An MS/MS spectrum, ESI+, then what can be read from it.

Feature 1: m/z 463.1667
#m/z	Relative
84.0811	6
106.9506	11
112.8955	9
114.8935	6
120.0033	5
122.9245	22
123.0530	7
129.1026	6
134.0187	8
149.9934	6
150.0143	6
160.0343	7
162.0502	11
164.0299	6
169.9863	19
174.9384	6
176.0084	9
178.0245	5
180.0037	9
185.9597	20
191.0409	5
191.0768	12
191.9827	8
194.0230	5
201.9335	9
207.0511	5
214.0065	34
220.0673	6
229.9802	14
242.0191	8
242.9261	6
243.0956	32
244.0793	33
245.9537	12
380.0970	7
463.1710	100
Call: Low-mass fragments fit 129.1026 C6H13N2O+, 84.0811 C5H10N+. Often a marker: 84.0811 (lysine or pipecolate immonium); isomers are possible. Retention time: 0.3 min.

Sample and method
Organism: Mus musculus
Mass spectrometer: Q Exactive
Preparation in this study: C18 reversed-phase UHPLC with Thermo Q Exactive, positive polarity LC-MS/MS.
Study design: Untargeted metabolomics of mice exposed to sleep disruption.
Strain: C57BL/6N
Treatment: sleep disruption (group not specified)
Method: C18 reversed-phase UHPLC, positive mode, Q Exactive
Data set: ONR MouseStudy
MassIVE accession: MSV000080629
